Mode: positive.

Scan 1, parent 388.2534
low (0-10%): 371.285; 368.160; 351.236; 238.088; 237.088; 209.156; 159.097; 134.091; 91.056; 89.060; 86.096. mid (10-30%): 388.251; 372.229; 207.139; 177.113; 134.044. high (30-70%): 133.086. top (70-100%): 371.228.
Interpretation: [M+NH4]+ of C16H34O9, probably Octaethylene glycol, OCCOCCOCCOCCOCCOCCOCCOCCO. This scan alone may not settle the call. Observed at 2.5 min.
Assigned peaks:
  388.251: precursor
  371.228: C16H35O9+ (NH3 lost)
  207.139: C13H19O2+
  177.113: C8H17O4+ from *CCOCCOCCOCCO
  133.086: C6H13O3+ from *CCOCCOCCO
  91.056: C7H7+
  89.060: C4H9O2+ from *CCOCCO
Structure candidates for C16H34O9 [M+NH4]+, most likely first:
  Octaethylene glycol, OCCOCCOCCOCCOCCOCCOCCOCCO, p=0.78
  other, p=0.22

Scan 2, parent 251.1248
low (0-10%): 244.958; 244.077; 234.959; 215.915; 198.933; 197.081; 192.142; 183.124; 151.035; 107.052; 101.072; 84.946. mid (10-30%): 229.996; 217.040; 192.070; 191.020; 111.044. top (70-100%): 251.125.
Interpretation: Ion formula probably C12H20NaO4+. This scan alone may not settle the call. Observed at 2.3 min.

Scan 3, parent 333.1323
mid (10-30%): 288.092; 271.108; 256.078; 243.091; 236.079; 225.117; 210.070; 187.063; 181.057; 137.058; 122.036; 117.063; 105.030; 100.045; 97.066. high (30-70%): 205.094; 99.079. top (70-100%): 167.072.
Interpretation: Ion formula probably C18H21O6+. This scan alone may not settle the call. Some main peaks are unassigned, so the spectrum may be mixed. Observed at 2.3 min.

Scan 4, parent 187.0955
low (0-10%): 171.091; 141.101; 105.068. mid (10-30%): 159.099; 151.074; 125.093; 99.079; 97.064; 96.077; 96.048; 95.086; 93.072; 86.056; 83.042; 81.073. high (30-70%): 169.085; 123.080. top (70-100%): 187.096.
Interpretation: Ion C9H15O4+, likely [M+H]+ of C9H14O4; structure open. Observed at 2.4 min.
Assigned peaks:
  187.096: precursor
  169.085: C9H13O3+ (H2O lost)
  151.074: C9H11O2+ (2 H2O lost)
  123.080: C8H11O+ (CH2O2 + H2O lost)
  105.068: C8H9+ (CH6O4 lost)
  99.079: C6H11O+ (C3H4O3 lost)
  97.064: C6H9O+ (C3H6O3 lost)
  95.086: C7H11+ (C2H4O4 lost)
  93.072: C7H9+ (C2H6O4 lost)
Structure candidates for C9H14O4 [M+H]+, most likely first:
  5-(2-Methylpropyl)tetrahydro-2-oxo-3-furancarboxylic acid, CC(C)CC1CC(C(=O)O)C(=O)O1, p=0.12
  2-(5,5-dimethyl-6-oxooxan-2-yl)acetic acid, CC1(C)CCC(CC(=O)O)OC1=O, p=0.05
  3-(4,4-dimethyl-5-oxooxolan-2-yl)propanoic acid, CC1(C)CC(CCC(=O)O)OC1=O, p=0.04
  other, p=0.79

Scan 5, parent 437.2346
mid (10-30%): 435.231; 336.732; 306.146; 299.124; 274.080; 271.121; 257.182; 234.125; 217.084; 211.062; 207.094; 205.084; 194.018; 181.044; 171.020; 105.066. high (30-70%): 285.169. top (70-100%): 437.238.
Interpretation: Ion formula probably C18H38NaO10+. This ion alone may not settle the call. Observed at 2.6 min.

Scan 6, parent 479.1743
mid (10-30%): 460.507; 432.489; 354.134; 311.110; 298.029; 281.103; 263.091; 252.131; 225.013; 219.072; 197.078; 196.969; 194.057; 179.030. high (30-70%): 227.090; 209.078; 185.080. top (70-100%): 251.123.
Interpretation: Composition C20H31O13+; not identified further. This scan alone may not settle the call. Some main peaks are unassigned, so the spectrum may be mixed. Observed at 2.3 min.

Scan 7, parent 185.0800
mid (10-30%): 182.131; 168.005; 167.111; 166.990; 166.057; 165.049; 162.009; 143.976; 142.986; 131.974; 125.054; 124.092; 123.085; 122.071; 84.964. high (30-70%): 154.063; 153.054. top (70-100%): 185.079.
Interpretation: Composition C9H13O4+; not identified further. This scan alone may not settle the call. Some main peaks are unassigned, so the spectrum may be mixed. Observed at 2.2 min.

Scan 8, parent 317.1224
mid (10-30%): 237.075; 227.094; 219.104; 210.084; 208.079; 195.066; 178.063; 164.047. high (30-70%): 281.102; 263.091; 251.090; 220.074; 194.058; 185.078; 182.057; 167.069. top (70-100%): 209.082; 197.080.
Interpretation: Ion formula probably C14H21O8+. May be an in-source fragment. Observed at 2.3 min.
Assigned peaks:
  281.102: C14H17O6+ (2 H2O lost)
  263.091: C14H15O5+ (3 H2O lost)
  251.090: C13H15O5+ (CH6O3 lost)
  237.075: C12H13O5+ (C2H8O3 lost)
  227.094: C11H15O5+ (C3H6O3 lost)
  209.082: C11H13O4+
  197.080: C10H13O4+
  195.066: C10H11O4+
  167.069: C9H11O3+

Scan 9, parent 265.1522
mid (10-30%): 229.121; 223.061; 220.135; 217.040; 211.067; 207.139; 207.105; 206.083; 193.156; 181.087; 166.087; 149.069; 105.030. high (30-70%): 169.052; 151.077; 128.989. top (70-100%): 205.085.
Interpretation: Ion formula probably C14H21N2O3+. This scan alone may not settle the call. Observed at 2.2 min.
Assigned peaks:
  220.135: C13H18NO2+ (CH3NO lost)
  207.139: C13H19O2+ (CH2N2O lost)
  206.083: C11H12NO3+ (C3H9N lost)
  205.085: C12H13O3+ (C2H8N2 lost)
  181.087: C10H13O3+ (C4H8N2 lost)
  166.087: C9H12NO2+ (C5H9NO lost)
  151.077: C9H11O2+
  149.069: C8H9N2O+
  105.030: C2H5N2O3+

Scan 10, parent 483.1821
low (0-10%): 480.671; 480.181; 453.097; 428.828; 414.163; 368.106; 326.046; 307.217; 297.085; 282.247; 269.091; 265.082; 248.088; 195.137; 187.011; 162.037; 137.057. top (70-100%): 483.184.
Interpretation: Composition C21H32NaO11+; not identified further. This ion alone may not settle the call. Observed at 2.6 min.

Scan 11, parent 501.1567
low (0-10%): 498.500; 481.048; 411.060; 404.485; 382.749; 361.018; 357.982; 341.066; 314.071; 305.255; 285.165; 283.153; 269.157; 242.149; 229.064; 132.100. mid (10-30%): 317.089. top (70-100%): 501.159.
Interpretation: Ion C20H30NaO13+, likely [M+Na]+ of C20H30O13; structure open. This ion alone may not settle the call. Observed at 2.2 min.
Assigned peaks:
  501.159: precursor
  341.066: C9H18NaO12+
  317.089: C13H17O9+
  285.165: C13H26NaO5+

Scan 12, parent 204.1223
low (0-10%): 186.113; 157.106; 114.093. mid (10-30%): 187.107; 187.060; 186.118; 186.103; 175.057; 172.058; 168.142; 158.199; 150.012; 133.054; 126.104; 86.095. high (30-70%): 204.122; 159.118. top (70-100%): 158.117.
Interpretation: Ion formula probably C9H18NO4+. Observed at 2.6 min.

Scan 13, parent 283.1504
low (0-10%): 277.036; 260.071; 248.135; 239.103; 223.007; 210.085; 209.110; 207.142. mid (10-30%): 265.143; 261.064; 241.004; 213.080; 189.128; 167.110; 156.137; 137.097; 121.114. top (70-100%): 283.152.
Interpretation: Ion formula probably C15H23O5+. This scan alone may not settle the call. Observed at 2.4 min.

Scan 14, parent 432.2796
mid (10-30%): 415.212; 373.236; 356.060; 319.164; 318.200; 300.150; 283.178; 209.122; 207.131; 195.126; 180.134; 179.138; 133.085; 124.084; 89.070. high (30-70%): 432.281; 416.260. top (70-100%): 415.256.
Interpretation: Composition C18H42NO10+; not identified further. This scan alone may not settle the call. Observed at 2.6 min.

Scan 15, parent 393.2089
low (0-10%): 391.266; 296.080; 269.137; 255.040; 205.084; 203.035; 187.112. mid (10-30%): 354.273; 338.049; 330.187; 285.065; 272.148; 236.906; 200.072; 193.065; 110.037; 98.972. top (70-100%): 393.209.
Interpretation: Ion formula probably C16H34NaO9+. This ion alone may not settle the call. Observed at 2.5 min.

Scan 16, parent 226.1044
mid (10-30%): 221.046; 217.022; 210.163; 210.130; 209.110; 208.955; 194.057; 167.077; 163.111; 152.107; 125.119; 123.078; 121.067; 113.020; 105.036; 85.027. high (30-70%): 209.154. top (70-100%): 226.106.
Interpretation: Ion formula probably C9H17NNaO4+. This ion alone may not settle the call. Observed at 2.6 min.

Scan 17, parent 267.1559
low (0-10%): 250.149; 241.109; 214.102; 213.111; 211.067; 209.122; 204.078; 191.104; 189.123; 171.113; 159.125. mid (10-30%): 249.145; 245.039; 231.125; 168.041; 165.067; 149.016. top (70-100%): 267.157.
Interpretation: Ion formula probably C15H23O4+. This scan alone may not settle the call. Observed at 2.6 min.

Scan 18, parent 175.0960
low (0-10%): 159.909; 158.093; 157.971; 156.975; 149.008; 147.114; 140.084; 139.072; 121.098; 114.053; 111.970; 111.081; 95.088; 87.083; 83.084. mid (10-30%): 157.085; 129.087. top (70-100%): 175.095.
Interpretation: Ion C8H15O4+, likely [M+H]+ of C8H14O4; structure open. Observed at 2.7 min.

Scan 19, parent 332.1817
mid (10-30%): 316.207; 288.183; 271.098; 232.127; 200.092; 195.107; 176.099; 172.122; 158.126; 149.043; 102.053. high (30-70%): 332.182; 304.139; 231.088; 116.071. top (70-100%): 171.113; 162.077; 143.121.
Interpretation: Ion formula probably C14H26N3O6+. This scan alone may not settle the call. Observed at 2.4 min.

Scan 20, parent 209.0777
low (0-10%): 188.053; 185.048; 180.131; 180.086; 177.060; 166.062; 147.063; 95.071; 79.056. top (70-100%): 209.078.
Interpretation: Ion formula probably C9H14NaO4+. This scan alone may not settle the call. Observed at 2.4 min.

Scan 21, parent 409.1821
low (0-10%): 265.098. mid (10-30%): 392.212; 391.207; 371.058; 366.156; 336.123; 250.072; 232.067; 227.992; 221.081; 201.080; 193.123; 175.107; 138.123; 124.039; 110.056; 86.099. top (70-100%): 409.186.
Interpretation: Ion formula probably C19H30NaO8+. This ion alone may not settle the call. Some main peaks are unassigned, so the spectrum may be mixed. Observed at 2.4 min.

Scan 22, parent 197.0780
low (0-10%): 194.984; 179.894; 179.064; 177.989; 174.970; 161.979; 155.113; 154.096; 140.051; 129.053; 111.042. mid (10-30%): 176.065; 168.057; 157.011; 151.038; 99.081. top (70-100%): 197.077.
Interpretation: Ion formula probably C8H14NaO4+. This scan alone may not settle the call. Observed at 2.6 min.

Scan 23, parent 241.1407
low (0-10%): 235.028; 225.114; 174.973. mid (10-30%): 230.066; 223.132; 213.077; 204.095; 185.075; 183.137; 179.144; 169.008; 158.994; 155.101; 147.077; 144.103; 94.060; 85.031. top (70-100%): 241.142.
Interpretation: Ion formula probably C13H21O4+. This scan alone may not settle the call. Observed at 2.4 min.

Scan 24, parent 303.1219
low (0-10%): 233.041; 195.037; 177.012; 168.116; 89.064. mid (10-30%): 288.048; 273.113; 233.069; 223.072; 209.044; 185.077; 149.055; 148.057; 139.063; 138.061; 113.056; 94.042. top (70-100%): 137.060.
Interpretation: Ion formula probably C17H19O5+. Observed at 2.2 min.
Assigned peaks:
  273.113: C16H17O4+ (CH2O lost)
  209.044: C10H9O5+ (C7H10 lost)
  137.060: C8H9O2+

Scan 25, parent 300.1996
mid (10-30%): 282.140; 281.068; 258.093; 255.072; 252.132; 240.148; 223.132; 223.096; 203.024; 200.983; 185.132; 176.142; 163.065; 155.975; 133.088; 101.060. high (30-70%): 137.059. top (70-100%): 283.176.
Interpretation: Composition C12H30NO7+; not identified further. This scan alone may not settle the call. Observed at 2.1 min.

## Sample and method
Species: Homo sapiens
Mass spectrometer: maXis
Sample: material: skin swab, upper back; clinical group: healthy; method: reverse phase C18, positive ESI, Maxis Impact II; time: Week 5
Study: Lululemon clothes study
MassIVE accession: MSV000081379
